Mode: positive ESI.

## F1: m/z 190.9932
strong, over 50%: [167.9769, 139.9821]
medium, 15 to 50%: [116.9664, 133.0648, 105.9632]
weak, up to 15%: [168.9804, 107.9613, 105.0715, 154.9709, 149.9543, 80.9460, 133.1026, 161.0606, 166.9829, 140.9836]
Likely inorganic or metal-containing ion. (p = 0.80). tR 1.8 min.

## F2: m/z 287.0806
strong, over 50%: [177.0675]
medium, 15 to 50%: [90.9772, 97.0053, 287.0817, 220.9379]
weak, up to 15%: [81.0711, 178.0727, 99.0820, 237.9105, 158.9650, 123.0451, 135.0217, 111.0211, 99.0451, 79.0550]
Tentatively CCC1(COP(C)(=O)OC)COP(C)(=O)OC1 (C9H20O6P2, [M+H]+). A better scan would help confirm this. (p = 0.62). tR 1.9 min.
Chance of each structure for C9H20O6P2 [M+H]+: CCC1(COP(C)(=O)OC)COP(C)(=O)OC1 0.62; other 0.38
Fragment ions: 287.0817 precursor; 177.0675 C7H14O3P+; 123.0451 C7H7O2+; 97.0053 CH6O3P+

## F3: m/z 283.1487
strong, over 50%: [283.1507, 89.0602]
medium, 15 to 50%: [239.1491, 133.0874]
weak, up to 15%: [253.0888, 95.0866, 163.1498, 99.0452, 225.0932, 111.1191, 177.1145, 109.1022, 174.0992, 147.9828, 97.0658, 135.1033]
Tentative composition C12H28O3PS+. This spectrum alone may not be enough to confirm it. tR 1.8 min.

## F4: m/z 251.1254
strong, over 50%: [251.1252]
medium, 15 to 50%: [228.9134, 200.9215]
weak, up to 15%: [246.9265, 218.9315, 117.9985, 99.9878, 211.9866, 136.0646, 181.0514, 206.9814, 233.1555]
Tentative composition C12H20NaO4+. A better scan would help confirm this. tR 1.8 min.

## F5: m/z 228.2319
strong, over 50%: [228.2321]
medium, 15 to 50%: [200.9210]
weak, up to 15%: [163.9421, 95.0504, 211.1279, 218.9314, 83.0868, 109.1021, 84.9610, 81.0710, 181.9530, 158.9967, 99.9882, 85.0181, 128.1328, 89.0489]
Likely inorganic or metal-containing ion. A better scan would help confirm this. (p = 0.78). tR 1.8 min.

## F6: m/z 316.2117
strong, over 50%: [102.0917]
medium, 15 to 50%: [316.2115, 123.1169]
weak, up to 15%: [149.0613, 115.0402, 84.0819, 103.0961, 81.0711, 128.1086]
Ion C16H30NO5+, likely [M+H]+ of C16H29NO5; structure open. A better scan would help confirm this. (p = 0.79). tR 1.8 min.
Chance of each structure for C16H29NO5 [M+H]+: COC(=O)CCC(=O)OCCN1C(C)(C)CC(O)CC1(C)C 0.10; other 0.90
Fragment ions: 316.2115 precursor; 123.1169 C9H15+; 115.0402 C5H7O3+; 102.0917 C5H12NO+; 84.0819 C5H10N+

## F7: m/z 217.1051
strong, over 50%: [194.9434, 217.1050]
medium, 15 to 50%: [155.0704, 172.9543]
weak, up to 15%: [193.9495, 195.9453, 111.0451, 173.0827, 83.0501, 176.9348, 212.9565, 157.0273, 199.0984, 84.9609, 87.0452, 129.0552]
Likely inorganic or metal-containing ion. (p = 0.80). tR 1.8 min.

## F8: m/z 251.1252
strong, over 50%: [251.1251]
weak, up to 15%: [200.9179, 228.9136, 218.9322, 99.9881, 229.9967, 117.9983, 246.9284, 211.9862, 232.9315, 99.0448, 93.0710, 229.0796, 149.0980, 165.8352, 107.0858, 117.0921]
Tentative composition C12H20NaO4+. A better scan would help confirm this. tR 1.9 min.

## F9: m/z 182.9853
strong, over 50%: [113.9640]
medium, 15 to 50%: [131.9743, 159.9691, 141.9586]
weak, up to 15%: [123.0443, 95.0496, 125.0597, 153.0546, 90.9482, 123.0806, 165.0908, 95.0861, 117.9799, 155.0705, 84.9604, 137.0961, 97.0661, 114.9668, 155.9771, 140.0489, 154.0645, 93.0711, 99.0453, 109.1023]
Likely iron adduct ion: FeC5H7N2O2+. A better scan would help confirm this. (p = 0.92). tR 1.7 min.

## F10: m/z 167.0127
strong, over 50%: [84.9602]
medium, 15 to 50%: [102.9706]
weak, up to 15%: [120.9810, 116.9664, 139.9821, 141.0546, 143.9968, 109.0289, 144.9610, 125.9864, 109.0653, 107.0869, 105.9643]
Likely inorganic or metal-containing ion. (p = 0.80). tR 1.8 min.

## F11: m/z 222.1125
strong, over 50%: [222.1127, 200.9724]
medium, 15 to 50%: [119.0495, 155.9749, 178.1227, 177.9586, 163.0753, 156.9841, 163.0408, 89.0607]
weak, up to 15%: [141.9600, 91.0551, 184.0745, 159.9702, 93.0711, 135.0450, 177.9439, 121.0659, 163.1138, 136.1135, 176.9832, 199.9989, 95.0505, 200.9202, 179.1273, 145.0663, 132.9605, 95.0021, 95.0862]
Composition C12H16NO3+; not identified further. tR 1.8 min.

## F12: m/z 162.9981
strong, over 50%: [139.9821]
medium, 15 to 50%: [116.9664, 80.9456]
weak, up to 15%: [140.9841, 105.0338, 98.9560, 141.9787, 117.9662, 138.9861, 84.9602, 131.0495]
Likely inorganic or metal-containing ion. (p = 0.80). tR 1.9 min.

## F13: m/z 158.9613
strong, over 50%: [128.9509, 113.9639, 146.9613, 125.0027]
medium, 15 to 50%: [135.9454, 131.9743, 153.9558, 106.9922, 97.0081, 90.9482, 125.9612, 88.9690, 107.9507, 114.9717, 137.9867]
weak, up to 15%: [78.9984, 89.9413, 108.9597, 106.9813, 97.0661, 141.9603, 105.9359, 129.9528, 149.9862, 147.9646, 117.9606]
Likely inorganic or metal-containing ion. (p = 0.80). tR 1.8 min.

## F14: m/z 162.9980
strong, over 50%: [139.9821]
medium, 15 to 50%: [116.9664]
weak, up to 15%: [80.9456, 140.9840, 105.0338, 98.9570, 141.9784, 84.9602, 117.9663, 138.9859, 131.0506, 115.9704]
Likely inorganic or metal-containing ion. (p = 0.80). tR 1.8 min.

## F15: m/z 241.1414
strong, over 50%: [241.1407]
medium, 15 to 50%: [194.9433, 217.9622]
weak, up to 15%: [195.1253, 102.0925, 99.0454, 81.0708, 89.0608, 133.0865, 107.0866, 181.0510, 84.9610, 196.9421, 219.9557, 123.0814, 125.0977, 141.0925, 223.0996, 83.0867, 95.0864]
Tentative composition C11H22NaO4+. This ion alone may not settle the call. tR 1.7 min.

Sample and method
Source given for the study: environmental samples
MS platform: Q Exactive
Study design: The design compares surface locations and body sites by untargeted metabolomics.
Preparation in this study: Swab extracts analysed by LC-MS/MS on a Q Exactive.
Material: car surface swab
Study: MS Human habitat Group 3
